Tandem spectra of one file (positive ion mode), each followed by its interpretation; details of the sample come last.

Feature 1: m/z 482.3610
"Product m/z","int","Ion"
"104.107","100","C5H14NO+"
"482.361","18","C24H53NO6P+ precursor"
"184.073","12","C5H15NO4P+"
"86.097","9","C5H12N+"
"125.000","5","C2H6O4P+"
Interpretation: Probably LPC O-16:0, C24H52NO6P, as [M+H]+. Eluted at 610 s.

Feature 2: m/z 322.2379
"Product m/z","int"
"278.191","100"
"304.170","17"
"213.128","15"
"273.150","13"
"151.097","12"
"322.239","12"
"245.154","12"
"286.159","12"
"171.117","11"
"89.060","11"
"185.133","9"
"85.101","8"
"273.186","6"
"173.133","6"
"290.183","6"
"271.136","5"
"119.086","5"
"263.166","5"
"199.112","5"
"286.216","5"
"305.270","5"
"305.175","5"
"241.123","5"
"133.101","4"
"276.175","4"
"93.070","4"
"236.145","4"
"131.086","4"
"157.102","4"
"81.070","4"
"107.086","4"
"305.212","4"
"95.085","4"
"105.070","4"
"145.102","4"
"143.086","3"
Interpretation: Ion C19H32NO3+, likely [M+NH4]+ of C19H28O3; structure open. Some main peaks are unassigned, so the spectrum may be mixed. Eluted at 615 s.

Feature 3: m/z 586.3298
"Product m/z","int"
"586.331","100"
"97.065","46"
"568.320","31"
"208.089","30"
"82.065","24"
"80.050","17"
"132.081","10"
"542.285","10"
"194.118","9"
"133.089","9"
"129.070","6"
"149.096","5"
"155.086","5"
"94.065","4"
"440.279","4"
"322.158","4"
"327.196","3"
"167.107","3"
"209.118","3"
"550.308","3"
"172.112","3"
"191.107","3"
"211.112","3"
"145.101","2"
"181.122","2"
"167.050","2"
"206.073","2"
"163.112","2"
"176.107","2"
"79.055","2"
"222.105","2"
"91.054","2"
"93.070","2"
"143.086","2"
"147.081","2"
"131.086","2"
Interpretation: Mass differences fit H2O to 568.320. Ranked ion formulas (unconfirmed): C33H49NO6P+ (score 0.84, explains 95%). Under C33H49NO6P+: peaks explained: 568.320 C33H47NO5P+, 550.308 C33H45NO4P+, 327.196 C21H27O3+, 322.158 C17H25NO3P+, 211.112 C15H15O+, 209.118 C12H17O3+, 194.118 C11H16NO2+, 191.107 C12H15O2+, 181.122 C11H17O2+, 176.107 C11H14NO+, 172.112 C12H14N+, 167.107 C10H15O2+, 167.050 C12H7O+, 163.112 C11H15O+, 155.086 C12H11+, 149.096 C10H13O+, 147.081 C10H11O+, 145.101 C11H13+, 143.086 C11H11+, 132.081 C9H10N+, 131.086 C10H11+, 129.070 C10H9+, 97.065 C6H9O+, 94.065 C6H8N+, 93.070 C7H9+, 91.054 C7H7+, 82.065 C5H8N+, 80.050 C5H6N+, 79.055 C6H7+. Eluted at 612 s.

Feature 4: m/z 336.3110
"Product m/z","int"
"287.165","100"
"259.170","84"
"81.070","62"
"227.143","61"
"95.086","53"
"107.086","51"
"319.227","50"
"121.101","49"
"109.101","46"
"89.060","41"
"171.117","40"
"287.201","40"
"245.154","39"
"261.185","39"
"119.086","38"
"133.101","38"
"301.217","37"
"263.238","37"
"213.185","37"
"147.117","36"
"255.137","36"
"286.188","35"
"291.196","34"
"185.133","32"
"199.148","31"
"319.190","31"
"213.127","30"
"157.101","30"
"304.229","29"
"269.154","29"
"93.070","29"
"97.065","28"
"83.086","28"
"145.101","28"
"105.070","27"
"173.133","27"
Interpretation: Ion formula probably C18H42NO4+. This scan alone may not settle the call. Some main peaks are unassigned, so the spectrum may be mixed. Eluted at 616 s.

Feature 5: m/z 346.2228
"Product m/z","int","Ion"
"163.076","100","C10H11O2+ loss of C7H21NO4"
"251.201","93","C16H27O2+ loss of CH5NO4"
"219.175","91","C15H23O+ loss of C2H9NO5"
"201.164","89","C15H21+ loss of C2H11NO6"
"107.086","78","C8H11+"
"209.154","60","C13H21O2+ loss of C4H11NO4"
"135.081","57","C9H11O+"
"209.081","44",""
"269.175","41","C15H25O4+ loss of C2H7NO2"
"81.070","41","C6H9+"
"95.086","40","C7H11+"
"153.091","38","C9H13O2+ loss of C8H19NO4"
"135.117","35","C10H15+"
"109.101","35","C8H13+"
"121.101","32","C9H13+"
"297.171","31","C16H25O5+ loss of CH7NO"
"167.107","28","C10H15O2+ loss of C7H17NO4"
"113.060","26","C6H9O2+"
"265.180","26","C16H25O3+ loss of CH7NO3"
"137.096","25","C9H13O+"
"213.112","25","C11H17O4+ loss of C6H15NO2"
"181.086","22","C10H13O3+ loss of C7H19NO3"
"119.086","21","C9H11+"
"133.101","20","C10H13+"
"237.149","19","C14H21O3+ loss of C3H11NO3"
"183.117","18","C14H15+ loss of C3H17NO6"
"195.102","18",""
"159.117","18","C12H15+ loss of C5H17NO6"
"145.101","17","C11H13+"
"141.091","16","C8H13O2+"
"131.086","16","C10H11+"
"173.133","15","C13H17+ loss of C4H15NO6"
"93.070","15","C7H9+"
"123.117","15","C9H15+"
"203.179","15","C15H23+ loss of C2H9NO6"
"247.170","14","C16H23O2+ loss of CH9NO4"
Interpretation: Ion formula probably C17H32NO6+. Eluted at 609 s.

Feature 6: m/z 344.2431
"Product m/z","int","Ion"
"135.117","100","C10H15+"
"81.070","94","C6H9+"
"95.086","82","C7H11+"
"295.226","75",""
"211.097","72",""
"249.222","70","C17H29O+ loss of CH5NO4"
"123.117","70","C9H15+"
"109.101","68","C8H13+"
"231.211","65","C17H27+ loss of CH7NO5"
"121.101","62","C9H13+"
"299.279","58",""
"277.216","57",""
"300.262","57",""
"149.133","55","C11H17+ loss of C7H17NO5"
"107.086","47","C8H11+"
"83.086","40","C6H11+"
"139.112","39","C9H15O+"
"101.060","39","C5H9O2+"
"97.101","39","C7H13+"
"147.117","37","C11H15+ loss of C7H19NO5"
"93.070","32","C7H9+"
"284.172","31",""
"133.102","29","C10H13+"
"267.138","29",""
"161.133","29","C12H17+ loss of C6H17NO5"
"312.165","28",""
"149.096","25","C10H13O+ loss of C8H21NO4"
"295.164","23",""
"119.086","23","C9H11+"
"137.133","22","C10H17+"
"327.196","21",""
"284.203","19",""
"105.070","19","C8H9+"
"145.101","19","C11H13+ loss of C7H21NO5"
"79.054","18","C6H7+"
"185.133","18","C14H17+ loss of C4H17NO5"
Interpretation: Ion formula probably C18H34NO5+. Eluted at 614 s.

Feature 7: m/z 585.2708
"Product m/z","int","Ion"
"541.281","100","C32H37N4O4+ loss of CO2"
"585.270","40","C33H37N4O6+ precursor"
"505.262","10","C32H33N4O2+ loss of CH4O4"
"497.291","7","C31H37N4O2+ loss of C2O4"
"453.229","5","C28H29N4O2+ loss of C5H8O4"
"567.261","5","C33H35N4O5+ loss of H2O"
"479.282","5","C31H35N4O+ loss of C2H2O5"
"523.269","4",""
"439.214","3",""
Interpretation: Ion C33H37N4O6+, likely [M+H]+ of C33H36N4O6; structure open. Eluted at 614 s.

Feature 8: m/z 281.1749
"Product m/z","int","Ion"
"249.176","100",""
"165.091","83","C10H13O2+ loss of C6H12O2"
"249.149","57","C15H21O3+ loss of CH4O"
"281.176","43","C16H25O4+ precursor"
"225.112","29","C12H17O4+ loss of C4H8"
"221.154","23","C14H21O2+ loss of C2H4O2"
"203.170","15",""
"248.173","12",""
"75.044","12","C3H7O2+"
"189.128","11","C13H17O+ loss of C3H8O3"
"247.170","11",""
"145.101","11","C11H13+ loss of C5H12O4"
"159.117","9","C12H15+ loss of C4H10O4"
"146.105","9",""
"201.164","9","C15H21+ loss of CH4O4"
"207.138","8","C13H19O2+ loss of C3H6O2"
"119.086","8","C9H11+ loss of C7H14O4"
"160.120","7",""
"193.112","7",""
"105.070","7","C8H9+ loss of C8H16O4"
"135.081","7","C9H11O+ loss of C7H14O3"
"175.112","7","C12H15O+ loss of C4H10O3"
"147.117","6","C11H15+ loss of C5H10O4"
"161.124","6",""
"115.039","6","C5H7O3+ loss of C11H18O"
"207.102","6","C12H15O3+ loss of C4H10O"
"161.133","6","C12H17+ loss of C4H8O4"
"95.086","6","C7H11+ loss of C9H14O4"
"147.108","6",""
"175.076","6",""
"193.086","5","C11H13O3+ loss of C5H12O"
"192.110","5",""
"81.070","5","C6H9+"
"263.143","5",""
"133.101","5","C10H13+ loss of C6H12O4"
"217.123","5","C14H17O2+ loss of C2H8O2"
Interpretation: Ion C16H25O4+, likely [M+H]+ of C16H24O4; structure open. Eluted at 613 s.

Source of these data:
Source given for the study: Ocean Environmental Samples
MS platform: Q Exactive
Method: Q Exactive
Data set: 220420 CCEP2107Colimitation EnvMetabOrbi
